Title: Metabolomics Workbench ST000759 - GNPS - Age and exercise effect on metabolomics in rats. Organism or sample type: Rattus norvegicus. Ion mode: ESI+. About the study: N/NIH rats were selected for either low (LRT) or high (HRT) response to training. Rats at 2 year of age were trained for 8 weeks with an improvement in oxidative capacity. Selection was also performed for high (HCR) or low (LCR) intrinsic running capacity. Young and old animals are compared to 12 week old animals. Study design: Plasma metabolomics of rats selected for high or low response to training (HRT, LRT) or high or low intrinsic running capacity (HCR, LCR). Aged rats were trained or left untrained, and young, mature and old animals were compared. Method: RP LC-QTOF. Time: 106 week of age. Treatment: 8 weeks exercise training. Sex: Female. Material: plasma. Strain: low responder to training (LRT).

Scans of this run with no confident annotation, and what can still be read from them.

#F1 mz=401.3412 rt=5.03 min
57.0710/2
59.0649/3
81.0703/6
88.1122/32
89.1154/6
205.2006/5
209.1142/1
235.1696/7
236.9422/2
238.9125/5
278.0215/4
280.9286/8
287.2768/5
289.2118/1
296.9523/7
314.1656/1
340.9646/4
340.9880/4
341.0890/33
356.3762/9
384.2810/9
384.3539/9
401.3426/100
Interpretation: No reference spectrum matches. No confident formula. By mass alone: 88.1122 C5H14N+, 81.0703 C6H9+.

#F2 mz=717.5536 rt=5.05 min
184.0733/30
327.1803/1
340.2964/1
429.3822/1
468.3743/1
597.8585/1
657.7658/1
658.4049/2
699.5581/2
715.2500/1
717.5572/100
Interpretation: A weak lead: SM 34:2;O3, C39H77N2O7P, [M+H]+. Confidence 0.51.

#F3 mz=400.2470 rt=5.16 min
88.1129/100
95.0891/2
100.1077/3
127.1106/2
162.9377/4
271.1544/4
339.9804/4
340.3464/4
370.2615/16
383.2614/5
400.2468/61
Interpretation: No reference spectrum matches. Candidate ion formulas, none certain: C17H39NO7P+ 0.15. By mass alone: 88.1129 C5H14N+.

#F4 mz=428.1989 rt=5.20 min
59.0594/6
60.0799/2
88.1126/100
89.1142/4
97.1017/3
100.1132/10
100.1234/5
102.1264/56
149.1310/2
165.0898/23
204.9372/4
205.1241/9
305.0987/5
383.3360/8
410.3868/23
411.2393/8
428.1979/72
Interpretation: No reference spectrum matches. No confident formula. By mass alone: 100.1132 C6H14N+, 88.1126 C5H14N+.

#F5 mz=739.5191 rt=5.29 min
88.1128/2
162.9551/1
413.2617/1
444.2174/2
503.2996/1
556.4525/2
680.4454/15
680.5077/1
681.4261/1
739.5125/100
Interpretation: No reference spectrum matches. No confident formula. Precursor loses C3H9N to 680.4454. By mass alone: 88.1128 C5H14N+.

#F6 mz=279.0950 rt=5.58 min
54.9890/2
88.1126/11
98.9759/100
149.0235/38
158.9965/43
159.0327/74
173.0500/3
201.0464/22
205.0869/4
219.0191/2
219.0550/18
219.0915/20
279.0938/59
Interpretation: Reads as metal adduct ion. Confidence 0.62.

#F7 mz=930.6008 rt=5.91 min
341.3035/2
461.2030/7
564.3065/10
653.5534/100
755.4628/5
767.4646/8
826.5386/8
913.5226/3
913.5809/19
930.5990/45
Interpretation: A weak lead: PI 40:6, C49H83O13P, [M+NH4]+. What was isolated is the M+2 isotope of that ion. Confidence 0.50.

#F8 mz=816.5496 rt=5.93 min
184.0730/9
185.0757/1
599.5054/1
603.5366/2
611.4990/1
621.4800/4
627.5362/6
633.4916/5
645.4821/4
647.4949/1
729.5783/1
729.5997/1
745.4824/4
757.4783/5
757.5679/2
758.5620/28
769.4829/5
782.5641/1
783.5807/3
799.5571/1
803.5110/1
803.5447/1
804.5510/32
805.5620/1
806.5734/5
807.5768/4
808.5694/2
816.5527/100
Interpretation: C45H80NNaO8P+; most likely C45H80NO8P as [M+Na]+. No structure assigned. Class: Glycerophospholipids. This scan alone may not settle the call. Confidence 0.76.

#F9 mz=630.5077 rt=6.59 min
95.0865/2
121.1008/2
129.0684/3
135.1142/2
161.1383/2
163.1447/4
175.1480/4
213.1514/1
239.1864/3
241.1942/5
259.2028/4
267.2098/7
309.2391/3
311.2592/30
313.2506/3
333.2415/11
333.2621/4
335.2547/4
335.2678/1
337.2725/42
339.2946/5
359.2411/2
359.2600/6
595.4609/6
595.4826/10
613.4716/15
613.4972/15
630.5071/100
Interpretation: Ion formula probably C39H68NO5+.

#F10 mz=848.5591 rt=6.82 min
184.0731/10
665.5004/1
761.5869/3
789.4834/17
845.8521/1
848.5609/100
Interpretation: A weak lead: PC 38:4, C46H84NO8P, [M+K]+. This ion alone may not settle the call. Confidence 0.67.

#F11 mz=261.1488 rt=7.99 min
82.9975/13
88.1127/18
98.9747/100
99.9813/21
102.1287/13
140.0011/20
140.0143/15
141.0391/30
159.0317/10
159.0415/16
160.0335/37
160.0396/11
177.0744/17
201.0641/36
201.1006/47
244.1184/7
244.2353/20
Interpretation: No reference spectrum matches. No confident formula. By mass alone: 102.1287 C6H16N+, 88.1127 C5H14N+.

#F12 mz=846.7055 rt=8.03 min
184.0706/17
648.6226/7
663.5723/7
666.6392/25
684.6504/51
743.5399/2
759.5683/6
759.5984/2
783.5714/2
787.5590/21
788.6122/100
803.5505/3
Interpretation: Composition C48H96NO10+; not identified further.

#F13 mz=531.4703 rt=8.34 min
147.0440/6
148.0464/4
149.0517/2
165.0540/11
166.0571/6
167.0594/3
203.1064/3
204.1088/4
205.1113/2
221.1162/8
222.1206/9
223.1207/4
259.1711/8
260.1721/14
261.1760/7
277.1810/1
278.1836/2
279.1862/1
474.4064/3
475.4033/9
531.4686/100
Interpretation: Ion formula probably C35H61O3+. What was isolated is the M+2 isotope of that ion.

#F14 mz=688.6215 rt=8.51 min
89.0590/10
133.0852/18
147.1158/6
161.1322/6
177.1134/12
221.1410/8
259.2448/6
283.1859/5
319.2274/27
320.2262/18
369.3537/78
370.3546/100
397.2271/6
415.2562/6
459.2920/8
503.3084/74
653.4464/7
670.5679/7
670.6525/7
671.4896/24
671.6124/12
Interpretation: Ion formula probably C42H83NNaO4+. This ion alone may not settle the call.

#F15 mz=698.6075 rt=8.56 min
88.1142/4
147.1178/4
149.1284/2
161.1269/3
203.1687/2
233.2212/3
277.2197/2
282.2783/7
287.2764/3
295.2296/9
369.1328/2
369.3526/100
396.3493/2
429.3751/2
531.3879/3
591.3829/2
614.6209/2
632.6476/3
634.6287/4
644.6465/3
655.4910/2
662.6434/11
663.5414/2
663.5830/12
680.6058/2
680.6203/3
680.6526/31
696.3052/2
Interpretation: C45H80NO4+; most likely C45H76O4 as [M+NH4]+. No structure assigned. This scan alone may not settle the call. Confidence 0.76.

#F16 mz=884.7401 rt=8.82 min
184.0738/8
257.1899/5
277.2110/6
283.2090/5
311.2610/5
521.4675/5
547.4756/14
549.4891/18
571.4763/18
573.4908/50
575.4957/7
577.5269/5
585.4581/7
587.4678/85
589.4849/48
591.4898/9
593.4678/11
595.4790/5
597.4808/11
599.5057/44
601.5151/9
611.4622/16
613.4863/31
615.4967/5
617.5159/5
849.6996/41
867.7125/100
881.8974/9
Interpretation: C55H98NO7+; most likely C55H94O7 as [M+NH4]+. No structure assigned. Class: Glycerolipids. Confidence 0.93.

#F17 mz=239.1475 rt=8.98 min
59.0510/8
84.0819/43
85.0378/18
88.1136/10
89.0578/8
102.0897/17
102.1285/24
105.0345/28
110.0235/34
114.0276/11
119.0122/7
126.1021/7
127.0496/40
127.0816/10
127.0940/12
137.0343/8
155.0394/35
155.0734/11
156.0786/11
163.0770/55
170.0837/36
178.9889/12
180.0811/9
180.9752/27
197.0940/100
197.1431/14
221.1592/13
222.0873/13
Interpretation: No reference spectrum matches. No confident formula. By mass alone: 126.1021 C6H12N3+, 102.1285 C6H16N+, 84.0819 C5H10N+.

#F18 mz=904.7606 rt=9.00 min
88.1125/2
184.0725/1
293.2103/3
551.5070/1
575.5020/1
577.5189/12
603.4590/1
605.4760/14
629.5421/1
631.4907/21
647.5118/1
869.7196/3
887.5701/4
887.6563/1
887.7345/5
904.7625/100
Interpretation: Composition C55H102NO8+; not identified further. Class: Glycerolipids. Confidence 0.99.

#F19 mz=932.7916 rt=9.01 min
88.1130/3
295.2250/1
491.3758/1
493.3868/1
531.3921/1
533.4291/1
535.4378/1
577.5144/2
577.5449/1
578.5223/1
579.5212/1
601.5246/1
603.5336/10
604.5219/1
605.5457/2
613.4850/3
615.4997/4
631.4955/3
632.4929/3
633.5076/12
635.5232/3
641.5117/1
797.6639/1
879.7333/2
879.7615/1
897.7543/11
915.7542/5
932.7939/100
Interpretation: Ion formula probably C57H106NO8+. Confidence 0.65.
